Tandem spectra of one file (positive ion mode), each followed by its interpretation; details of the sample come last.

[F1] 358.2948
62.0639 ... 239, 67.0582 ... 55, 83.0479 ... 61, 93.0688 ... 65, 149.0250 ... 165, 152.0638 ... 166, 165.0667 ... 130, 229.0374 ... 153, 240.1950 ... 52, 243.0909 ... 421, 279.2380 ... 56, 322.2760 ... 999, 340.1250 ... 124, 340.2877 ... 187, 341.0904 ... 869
Best ion formula, uncertain: C20H40NO4+. Some main peaks are unassigned, so the spectrum may be mixed. Eluted at 22.3 min.

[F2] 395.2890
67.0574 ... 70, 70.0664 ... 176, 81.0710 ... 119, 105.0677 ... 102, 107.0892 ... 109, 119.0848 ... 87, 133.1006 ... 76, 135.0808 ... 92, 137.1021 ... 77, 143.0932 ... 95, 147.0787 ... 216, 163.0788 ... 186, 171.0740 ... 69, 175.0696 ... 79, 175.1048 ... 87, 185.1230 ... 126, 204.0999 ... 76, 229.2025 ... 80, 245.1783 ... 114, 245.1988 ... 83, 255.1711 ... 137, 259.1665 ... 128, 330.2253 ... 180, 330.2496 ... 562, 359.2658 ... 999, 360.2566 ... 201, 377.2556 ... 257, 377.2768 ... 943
Low-mass fragments fit 81.0710 C6H9+. Eluted at 22.3 min.

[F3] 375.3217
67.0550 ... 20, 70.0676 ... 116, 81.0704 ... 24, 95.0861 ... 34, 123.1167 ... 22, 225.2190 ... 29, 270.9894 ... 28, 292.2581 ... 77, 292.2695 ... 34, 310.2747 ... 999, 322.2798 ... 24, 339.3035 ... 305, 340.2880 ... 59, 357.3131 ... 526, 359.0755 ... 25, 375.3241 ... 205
C20H43N2O4+; most likely C20H42N2O4 as [M+H]+. No structure assigned. Estimated probability 0.79. Eluted at 22.4 min.
Annotated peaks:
m/z 310.2747 C19H36NO2+ (CH7NO2 lost)
m/z 357.3131 C20H41N2O3+ (H2O lost)
m/z 375.3241 precursor

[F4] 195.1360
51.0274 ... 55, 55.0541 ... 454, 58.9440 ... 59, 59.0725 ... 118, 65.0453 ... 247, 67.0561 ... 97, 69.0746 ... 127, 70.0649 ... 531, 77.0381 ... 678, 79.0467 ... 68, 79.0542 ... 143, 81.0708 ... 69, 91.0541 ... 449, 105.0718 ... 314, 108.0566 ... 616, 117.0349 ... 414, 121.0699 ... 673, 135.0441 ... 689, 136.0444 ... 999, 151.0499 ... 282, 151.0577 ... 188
Low-mass fragments fit 91.0541 C7H7+, 79.0542 C6H7+, 77.0381 C6H5+, 55.0541 C4H7+. Often a marker: 91.0541 (benzyl or tropylium); isomers are possible. Eluted at 22.4 min.

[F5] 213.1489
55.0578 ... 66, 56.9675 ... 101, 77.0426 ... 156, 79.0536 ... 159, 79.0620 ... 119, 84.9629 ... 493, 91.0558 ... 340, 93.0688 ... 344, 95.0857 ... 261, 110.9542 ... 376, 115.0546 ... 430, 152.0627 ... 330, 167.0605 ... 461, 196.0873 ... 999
Low-mass fragments fit 95.0857 C7H11+. Eluted at 22.4 min.

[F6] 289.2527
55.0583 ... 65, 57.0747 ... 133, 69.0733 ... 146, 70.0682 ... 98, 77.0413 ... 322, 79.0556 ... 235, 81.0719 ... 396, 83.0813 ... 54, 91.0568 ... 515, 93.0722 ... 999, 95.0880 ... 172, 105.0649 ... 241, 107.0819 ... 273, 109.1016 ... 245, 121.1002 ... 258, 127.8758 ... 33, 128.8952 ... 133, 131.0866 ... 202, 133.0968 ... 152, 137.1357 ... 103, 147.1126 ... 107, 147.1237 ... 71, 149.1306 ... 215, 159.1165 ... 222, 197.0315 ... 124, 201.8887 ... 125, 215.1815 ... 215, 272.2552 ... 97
The ion is C20H33O+. Some main peaks are unassigned, so the spectrum may be mixed. Eluted at 22.4 min.

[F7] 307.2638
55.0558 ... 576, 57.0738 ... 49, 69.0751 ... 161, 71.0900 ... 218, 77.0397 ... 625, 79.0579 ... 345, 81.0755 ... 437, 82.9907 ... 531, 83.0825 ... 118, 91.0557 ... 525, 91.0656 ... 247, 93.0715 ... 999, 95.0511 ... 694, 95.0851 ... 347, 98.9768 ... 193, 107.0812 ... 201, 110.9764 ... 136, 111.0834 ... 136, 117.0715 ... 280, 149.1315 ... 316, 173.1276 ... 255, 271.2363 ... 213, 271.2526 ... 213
Best ion formula, uncertain: C20H35O2+. This ion alone may not settle the call. Some main peaks are unassigned, so the spectrum may be mixed. Eluted at 22.5 min.

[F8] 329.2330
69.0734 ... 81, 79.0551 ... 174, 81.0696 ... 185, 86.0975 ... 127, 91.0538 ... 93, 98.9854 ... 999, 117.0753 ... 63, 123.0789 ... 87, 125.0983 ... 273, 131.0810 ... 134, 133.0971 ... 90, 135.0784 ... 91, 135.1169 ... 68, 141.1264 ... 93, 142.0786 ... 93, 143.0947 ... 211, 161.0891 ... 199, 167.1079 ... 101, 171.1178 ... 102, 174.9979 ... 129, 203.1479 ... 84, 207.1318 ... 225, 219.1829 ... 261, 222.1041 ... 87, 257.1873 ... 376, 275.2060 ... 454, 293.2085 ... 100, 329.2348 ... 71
Low-mass fragments fit 171.1178 C13H15+, 167.1079 C10H15O2+, 135.1169 C10H15+, 91.0538 C7H7+, 86.0975 C5H12N+, 81.0696 C6H9+, 79.0551 C6H7+. Eluted at 22.5 min.

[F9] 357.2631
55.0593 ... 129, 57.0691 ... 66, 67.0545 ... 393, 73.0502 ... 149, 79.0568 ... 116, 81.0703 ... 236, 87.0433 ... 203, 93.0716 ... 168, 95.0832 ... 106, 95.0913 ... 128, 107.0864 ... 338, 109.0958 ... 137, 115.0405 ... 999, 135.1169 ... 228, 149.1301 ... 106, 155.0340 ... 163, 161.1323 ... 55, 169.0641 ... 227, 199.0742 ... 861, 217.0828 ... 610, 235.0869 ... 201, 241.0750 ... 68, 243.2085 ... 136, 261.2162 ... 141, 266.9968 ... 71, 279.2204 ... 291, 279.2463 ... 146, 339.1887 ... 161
Low-mass fragments fit 161.1323 C12H17+, 135.1169 C10H15+, 107.0864 C8H11+, 87.0433 C4H7O2+, 81.0703 C6H9+, 67.0545 C5H7+, 57.0691 C4H9+. Eluted at 22.6 min.

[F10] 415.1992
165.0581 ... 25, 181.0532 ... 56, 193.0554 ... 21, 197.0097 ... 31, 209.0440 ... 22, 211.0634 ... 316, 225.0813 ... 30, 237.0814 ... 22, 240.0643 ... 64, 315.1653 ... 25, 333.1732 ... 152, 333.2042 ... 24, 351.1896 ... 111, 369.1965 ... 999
Losses from the precursor: CH2O2 to 369.1965. Candidate ion formulas, none certain: C19H32N2O6P+ (score 0.25, explains 89%); C18H31N4O5S+ (score 0.08, explains 100%). Eluted at 22.6 min.

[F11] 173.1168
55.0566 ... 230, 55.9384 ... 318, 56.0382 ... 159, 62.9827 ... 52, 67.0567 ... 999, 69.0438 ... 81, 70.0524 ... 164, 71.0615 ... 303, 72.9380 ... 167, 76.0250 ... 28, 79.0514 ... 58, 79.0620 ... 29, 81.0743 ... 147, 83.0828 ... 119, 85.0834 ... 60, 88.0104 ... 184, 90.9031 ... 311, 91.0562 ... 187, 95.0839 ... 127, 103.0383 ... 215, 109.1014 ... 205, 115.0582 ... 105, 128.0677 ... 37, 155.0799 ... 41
C9H17O3+; most likely C9H16O3 as [M+H]+. No structure assigned. Some main peaks are unassigned, so the spectrum may be mixed. Eluted at 22.6 min.

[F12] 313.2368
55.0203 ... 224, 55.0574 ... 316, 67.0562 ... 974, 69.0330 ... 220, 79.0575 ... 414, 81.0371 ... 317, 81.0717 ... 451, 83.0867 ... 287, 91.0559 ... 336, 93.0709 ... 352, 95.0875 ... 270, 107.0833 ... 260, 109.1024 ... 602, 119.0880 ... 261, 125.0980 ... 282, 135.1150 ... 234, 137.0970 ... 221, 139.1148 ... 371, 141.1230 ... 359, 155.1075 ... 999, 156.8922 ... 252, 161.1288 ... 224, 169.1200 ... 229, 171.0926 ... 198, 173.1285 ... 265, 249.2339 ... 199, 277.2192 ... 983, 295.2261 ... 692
The ion is C18H33O4+. Some main peaks are unassigned, so the spectrum may be mixed. Eluted at 22.6 min.

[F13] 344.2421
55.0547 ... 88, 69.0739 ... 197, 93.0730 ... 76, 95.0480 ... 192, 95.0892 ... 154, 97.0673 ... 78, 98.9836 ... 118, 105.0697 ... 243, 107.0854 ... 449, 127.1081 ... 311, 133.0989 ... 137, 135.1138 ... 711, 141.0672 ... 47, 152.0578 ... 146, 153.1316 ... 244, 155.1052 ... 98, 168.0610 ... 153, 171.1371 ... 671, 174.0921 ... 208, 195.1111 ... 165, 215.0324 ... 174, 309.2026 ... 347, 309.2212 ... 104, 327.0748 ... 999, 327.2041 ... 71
Low-mass fragments fit 107.0854 C8H11+, 105.0697 C8H9+, 55.0547 C4H7+. Eluted at 22.6 min.

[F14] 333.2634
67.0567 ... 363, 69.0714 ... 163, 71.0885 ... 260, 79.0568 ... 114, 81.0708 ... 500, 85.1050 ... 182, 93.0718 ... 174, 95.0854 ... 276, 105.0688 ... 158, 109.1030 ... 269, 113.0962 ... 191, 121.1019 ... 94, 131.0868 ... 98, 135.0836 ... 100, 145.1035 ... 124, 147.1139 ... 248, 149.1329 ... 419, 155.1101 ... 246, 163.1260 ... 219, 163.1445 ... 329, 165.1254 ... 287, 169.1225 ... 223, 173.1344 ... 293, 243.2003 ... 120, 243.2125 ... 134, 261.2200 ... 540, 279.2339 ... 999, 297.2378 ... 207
Best ion formula, uncertain: C18H37O5+. Eluted at 22.6 min.

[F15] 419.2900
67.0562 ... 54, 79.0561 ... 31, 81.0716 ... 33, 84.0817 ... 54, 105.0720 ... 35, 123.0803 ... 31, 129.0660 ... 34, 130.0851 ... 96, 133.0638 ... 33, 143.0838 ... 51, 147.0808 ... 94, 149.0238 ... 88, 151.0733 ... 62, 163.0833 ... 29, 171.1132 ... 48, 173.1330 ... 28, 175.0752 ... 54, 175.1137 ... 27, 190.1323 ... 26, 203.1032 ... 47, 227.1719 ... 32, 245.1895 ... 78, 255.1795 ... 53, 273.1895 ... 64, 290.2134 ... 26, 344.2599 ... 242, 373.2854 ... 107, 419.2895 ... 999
Best ion formula, uncertain: C24H39N2O4+. Estimated probability 0.89. Eluted at 22.6 min.
Possible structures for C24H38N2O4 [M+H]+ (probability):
2-[[4-[(tetradecanoylamino)methyl]benzoyl]amino]acetic acid, CCCCCCCCCCCCCC(=O)NCc1ccc(C(=O)NCC(=O)O)cc1 (0.13)
CCC(C(=O)OCC1CC2C3CCC(C3)C2C1COC(=O)C(CC)N1CC1)N1CC1 (0.08)
other (0.79)
Annotated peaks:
m/z 84.0817 C5H10N+
m/z 123.0803 C8H11O+
m/z 129.0660 C5H9N2O2+
m/z 130.0851 C6H12NO2+
m/z 133.0638 C9H9O+
m/z 147.0808 C10H11O+
m/z 149.0238 C8H5O3+
m/z 171.1132 C8H15N2O2+
m/z 173.1330 C13H17+
m/z 175.0752 C11H11O2+
m/z 203.1032 C8H15N2O4+
m/z 245.1895 C17H25O+
m/z 290.2134 C18H28NO2+
m/z 344.2599 C22H34NO2+ (C2H5NO2 lost)
m/z 373.2854 C23H37N2O2+ (CH2O2 lost)
m/z 419.2895 precursor

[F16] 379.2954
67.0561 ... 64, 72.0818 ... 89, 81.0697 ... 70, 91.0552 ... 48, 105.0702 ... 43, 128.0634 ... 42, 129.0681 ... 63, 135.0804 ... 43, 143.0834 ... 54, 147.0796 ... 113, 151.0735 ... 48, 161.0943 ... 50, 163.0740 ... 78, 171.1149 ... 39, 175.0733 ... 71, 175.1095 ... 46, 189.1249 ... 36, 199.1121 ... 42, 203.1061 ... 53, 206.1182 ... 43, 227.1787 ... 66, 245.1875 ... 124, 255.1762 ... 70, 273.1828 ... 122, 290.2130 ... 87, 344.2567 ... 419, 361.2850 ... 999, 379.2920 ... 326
C22H39N2O3+; most likely C22H38N2O3 as [M+H]+. No structure assigned. Estimated probability 0.89. Eluted at 22.7 min.
Annotated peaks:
m/z 72.0818 C4H10N+
m/z 81.0697 C6H9+
m/z 91.0552 C7H7+
m/z 105.0702 C8H9+
m/z 135.0804 C9H11O+
m/z 147.0796 C10H11O+
m/z 199.1121 C14H15O+
m/z 203.1061 C13H15O2+
m/z 206.1182 C12H16NO2+
m/z 245.1875 C12H25N2O3+
m/z 290.2130 C18H28NO2+ (C4H11NO lost)
m/z 344.2567 C22H34NO2+ (H2O + NH3 lost)
m/z 361.2850 C22H37N2O2+ (H2O lost)
m/z 379.2920 precursor

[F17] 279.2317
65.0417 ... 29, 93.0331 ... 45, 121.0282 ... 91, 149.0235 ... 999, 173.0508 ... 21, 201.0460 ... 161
Best ion formula, uncertain: C18H31O2+. This spectrum alone may not be enough to confirm it. Some main peaks are unassigned, so the spectrum may be mixed. Eluted at 22.7 min.

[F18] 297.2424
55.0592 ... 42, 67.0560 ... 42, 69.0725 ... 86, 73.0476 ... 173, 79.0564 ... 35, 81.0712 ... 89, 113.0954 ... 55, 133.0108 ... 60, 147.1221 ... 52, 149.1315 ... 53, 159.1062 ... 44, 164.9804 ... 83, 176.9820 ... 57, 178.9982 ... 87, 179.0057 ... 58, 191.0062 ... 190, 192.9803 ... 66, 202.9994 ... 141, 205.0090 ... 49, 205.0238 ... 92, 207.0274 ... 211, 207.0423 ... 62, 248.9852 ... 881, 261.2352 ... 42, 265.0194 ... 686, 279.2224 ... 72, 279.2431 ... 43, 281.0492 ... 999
Likely siloxane background ion. A better scan would help confirm this. Estimated probability 0.93. Eluted at 22.8 min.

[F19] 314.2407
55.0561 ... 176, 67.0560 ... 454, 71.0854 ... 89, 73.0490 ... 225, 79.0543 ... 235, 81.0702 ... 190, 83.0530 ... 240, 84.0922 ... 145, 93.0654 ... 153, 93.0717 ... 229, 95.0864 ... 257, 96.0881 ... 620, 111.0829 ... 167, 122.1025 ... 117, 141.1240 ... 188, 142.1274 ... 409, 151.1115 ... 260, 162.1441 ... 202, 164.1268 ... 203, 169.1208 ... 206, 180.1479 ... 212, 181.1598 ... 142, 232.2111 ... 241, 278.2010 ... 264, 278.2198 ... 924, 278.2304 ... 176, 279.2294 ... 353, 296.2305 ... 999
Best ion formula, uncertain: C18H33O4+. The selected precursor is its M+1 isotope peak. Eluted at 22.8 min.

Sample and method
Source given for the study: vinegar
Acquired on: Agilent 5977B,  TripleTOF5600
Sample: material: commercial vinegar
Dataset: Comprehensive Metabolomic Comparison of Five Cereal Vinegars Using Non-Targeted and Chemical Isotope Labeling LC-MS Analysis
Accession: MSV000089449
